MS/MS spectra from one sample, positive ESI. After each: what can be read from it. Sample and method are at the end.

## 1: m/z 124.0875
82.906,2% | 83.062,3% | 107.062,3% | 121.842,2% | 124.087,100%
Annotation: Ion formula C6H10N3+; adduct and structure open. This scan alone may not settle the call. Estimated probability 0.95. Retention time: 9.1 min.
Fragment ions: 124.087 C6H10N3+ (precursor); 107.062 C6H7N2+; 83.062 C4H7N2+

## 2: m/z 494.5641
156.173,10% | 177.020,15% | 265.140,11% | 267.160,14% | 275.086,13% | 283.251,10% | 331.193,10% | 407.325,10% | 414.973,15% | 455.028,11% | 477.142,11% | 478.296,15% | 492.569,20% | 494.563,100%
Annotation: Ion formula probably C34H72N+. This scan alone may not settle the call. Much of the strong signal is not assigned to this ion. Retention time: 9.3 min.

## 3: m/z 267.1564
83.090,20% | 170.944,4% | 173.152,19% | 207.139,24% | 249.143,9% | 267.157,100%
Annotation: Ion formula probably C15H23O4+. This scan alone may not settle the call. Retention time: 9.5 min.

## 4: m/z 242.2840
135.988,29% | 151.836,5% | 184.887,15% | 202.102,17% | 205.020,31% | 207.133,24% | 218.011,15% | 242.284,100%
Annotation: Ion formula probably C16H36N+. Retention time: 9.8 min.

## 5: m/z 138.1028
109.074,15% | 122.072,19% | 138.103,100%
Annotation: Ion C7H12N3+, likely [M+H]+ of C7H11N3; structure open. This scan alone may not settle the call. Estimated probability 0.76. Retention time: 10.0 min.
Ranked candidates for C7H11N3 [M+H]+: 2,4,6-triaminotoluene, Cc1c(N)cc(N)cc1N (25%); 2-methyl-5,6,7,7a-tetrahydro-3H-imidazo[4,5-b]pyridine, CC1=NC2CCCN=C2N1 (11%); 4,5-dimethyl-6-methylidene-1H-pyrimidin-2-amine, C=C1NC(N)=NC(C)=C1C (4%); not listed (60%)
Fragment ions: 138.103 C7H12N3+ (precursor); 122.072 C6H8N3+

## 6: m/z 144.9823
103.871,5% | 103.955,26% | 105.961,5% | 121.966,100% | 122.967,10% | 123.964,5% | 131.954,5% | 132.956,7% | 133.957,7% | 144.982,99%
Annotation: Reads as inorganic or metal-containing ion. Estimated probability 0.80. Retention time: 10.0 min.

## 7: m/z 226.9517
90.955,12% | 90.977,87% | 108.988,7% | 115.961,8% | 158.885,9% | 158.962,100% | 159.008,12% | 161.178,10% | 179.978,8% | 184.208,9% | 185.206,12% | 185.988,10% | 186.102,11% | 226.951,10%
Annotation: Reads as inorganic or metal-containing ion. Estimated probability 0.80. Retention time: 10.0 min.

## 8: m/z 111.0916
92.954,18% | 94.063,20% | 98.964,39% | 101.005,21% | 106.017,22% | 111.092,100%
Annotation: Ion formula probably C6H11N2+. Retention time: 10.0 min.

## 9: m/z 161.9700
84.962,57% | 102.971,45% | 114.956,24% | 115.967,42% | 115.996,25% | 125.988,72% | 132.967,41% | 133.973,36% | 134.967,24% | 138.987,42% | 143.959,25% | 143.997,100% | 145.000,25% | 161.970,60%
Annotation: Reads as inorganic or metal-containing ion. Estimated probability 0.80. Retention time: 10.0 min.

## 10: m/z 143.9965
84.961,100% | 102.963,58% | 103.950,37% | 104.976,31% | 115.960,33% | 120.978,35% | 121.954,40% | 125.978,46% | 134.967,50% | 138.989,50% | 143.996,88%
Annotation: Reads as inorganic or metal-containing ion. This scan alone may not settle the call. Estimated probability 0.72. Retention time: 10.0 min.

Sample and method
Acquired on: maXis
Study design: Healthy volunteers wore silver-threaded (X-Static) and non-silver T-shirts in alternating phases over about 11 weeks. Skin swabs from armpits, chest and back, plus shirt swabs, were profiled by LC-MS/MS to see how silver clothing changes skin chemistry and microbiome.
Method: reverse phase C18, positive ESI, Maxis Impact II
Run type: blank
Project: Lululemon clothes study
